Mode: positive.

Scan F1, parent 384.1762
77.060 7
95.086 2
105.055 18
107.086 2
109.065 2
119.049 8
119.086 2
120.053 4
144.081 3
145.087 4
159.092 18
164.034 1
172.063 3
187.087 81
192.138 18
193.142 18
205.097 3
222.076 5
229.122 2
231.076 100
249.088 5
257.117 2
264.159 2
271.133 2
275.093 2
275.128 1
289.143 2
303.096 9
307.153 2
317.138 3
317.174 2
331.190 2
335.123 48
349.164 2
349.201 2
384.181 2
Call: Small ions: 105.055 C4H9O3+, 77.060 C3H9O2+. Observed at 456 s.

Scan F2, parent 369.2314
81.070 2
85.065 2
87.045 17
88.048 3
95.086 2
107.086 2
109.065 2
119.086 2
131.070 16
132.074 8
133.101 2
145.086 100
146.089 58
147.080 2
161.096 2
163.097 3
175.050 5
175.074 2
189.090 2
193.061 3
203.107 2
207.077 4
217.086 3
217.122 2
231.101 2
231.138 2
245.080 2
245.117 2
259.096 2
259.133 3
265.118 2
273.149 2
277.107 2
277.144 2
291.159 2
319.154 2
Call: Small ions: 145.086 C7H13O3+, 131.070 C6H11O3+, 87.045 C4H7O2+. Observed at 456 s.

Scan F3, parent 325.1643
81.070 2
85.065 3
87.045 17 C4H7O2+
88.048 6
93.070 2
105.070 2
107.086 3
109.065 2
119.086 3
121.101 2
131.086 2
137.060 3
145.086 100 C7H13O3+ (loss of C10H12O3)
146.089 96
159.080 3
159.117 3
173.096 4 C12H13O+ (loss of C5H12O5)
177.091 3
187.076 2
187.112 5 C13H15O+ (loss of C4H10O5)
191.106 3
201.091 2
201.127 2
205.086 3
205.122 5 C13H17O2+ (loss of C4H8O4)
215.107 5 C14H15O2+ (loss of C3H10O4)
219.101 3
219.137 2
229.122 3
233.081 3
233.117 7
247.133 5
261.112 2
265.143 3
275.127 4
293.138 4
Call: Best ion formula, uncertain: C17H25O6+. This spectrum alone may not be enough to confirm it. Observed at 457 s.

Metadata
Source given for the study: environmental samples
Mass spectrometer: Q Exactive
Preparation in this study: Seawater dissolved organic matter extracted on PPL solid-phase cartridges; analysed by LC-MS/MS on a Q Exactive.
Extract: PPL solid phase extraction
Material: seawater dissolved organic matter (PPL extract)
Setting: coastal survey (MBHUI)
Study: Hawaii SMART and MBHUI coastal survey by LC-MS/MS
